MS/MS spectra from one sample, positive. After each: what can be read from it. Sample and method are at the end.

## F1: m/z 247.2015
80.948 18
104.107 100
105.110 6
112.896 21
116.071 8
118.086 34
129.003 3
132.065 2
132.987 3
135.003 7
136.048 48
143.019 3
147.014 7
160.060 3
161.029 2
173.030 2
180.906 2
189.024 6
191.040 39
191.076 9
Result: Low-mass fragments fit 118.086 C5H12NO2+, 116.071 C5H10NO2+, 104.107 C5H14NO+. Possible markers: 104.107 (choline). No confident formula. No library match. Eluted at 17 s.

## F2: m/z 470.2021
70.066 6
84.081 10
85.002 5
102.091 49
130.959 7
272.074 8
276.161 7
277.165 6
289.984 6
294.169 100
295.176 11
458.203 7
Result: Tentative composition C22H32NO10+. This ion alone may not settle the call. Confidence 0.73. Eluted at 135 s.
Fragment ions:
295.176 C13H27O7+
294.169 C16H24NO4+
277.165 C13H25O6+

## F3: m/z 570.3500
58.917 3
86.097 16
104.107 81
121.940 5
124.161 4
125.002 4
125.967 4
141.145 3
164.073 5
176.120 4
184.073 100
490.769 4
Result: Low-mass fragments fit 104.107 C5H14NO+, 86.097 C5H12N+. Possible markers: 104.107 (choline). No confident formula. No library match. Eluted at 187 s.

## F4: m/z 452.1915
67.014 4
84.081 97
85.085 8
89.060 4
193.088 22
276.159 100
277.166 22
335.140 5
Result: Precursor loses C6H8O6 to 276.159. Tentative formulas, best first: C22H30NO9+ (score 0.52, explains 82%). Under C22H30NO9+: fragments: 277.166 C13H25O6+, 276.159 C16H22NO3+, 89.060 C4H9O2+. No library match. Eluted at 191 s.

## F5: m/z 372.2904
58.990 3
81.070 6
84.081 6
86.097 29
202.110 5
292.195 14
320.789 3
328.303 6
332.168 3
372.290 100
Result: Tentative composition C24H38NO2+. Confidence 0.83. Eluted at 198 s.
Structure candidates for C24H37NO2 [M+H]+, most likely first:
0.14 CC12CCC3C(CCC4C(N5CCCCC5)C(=O)CCC34C)C1CCC2=O
0.07 CCN(CC)CCC12CCC(=O)CC1=CCC1C3CCC(=O)C3(C)CCC12
0.05 CC12CCC3C(CC4OC45CC(N4CCCCC4)CCC35C)C1CCC2=O
0.74 other
Fragment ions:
372.290 C24H38NO2+ precursor
86.097 C5H12N+
84.081 C5H10N+
81.070 C6H9+

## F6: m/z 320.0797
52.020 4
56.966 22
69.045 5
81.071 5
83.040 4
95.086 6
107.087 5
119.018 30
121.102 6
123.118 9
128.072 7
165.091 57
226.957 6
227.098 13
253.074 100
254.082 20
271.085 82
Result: Likely metal adduct ion. Confidence 0.54. Eluted at 224 s.

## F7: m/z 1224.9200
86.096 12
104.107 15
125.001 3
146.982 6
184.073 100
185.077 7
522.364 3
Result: Low-mass fragments fit 104.107 C5H14NO+, 86.096 C5H12N+. Possible markers: 104.107 (choline). No confident formula. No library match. Eluted at 312 s.

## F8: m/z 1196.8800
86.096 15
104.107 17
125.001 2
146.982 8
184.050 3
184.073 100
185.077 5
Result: Low-mass fragments fit 104.107 C5H14NO+, 86.096 C5H12N+. Possible markers: 104.107 (choline). No confident formula. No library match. Eluted at 313 s.

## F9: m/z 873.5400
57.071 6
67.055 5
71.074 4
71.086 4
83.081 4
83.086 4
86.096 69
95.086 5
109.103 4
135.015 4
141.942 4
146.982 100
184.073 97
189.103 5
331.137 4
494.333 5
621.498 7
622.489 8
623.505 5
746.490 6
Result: Low-mass fragments fit 86.096 C5H12N+, 57.071 C4H9+. No confident formula. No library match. Eluted at 360 s.

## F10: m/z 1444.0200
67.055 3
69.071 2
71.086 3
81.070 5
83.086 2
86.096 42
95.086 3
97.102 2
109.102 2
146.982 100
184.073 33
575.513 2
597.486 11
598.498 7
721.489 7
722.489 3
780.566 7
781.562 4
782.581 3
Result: Low-mass fragments fit 86.096 C5H12N+, 81.070 C6H9+. No confident formula. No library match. Eluted at 435 s.

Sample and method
Organism or sample type: Homo sapiens
MS platform: Q Exactive
Preparation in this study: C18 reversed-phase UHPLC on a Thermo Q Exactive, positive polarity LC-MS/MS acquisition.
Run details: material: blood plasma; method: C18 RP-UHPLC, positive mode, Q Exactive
Project: ONR HumanStudy
Accession: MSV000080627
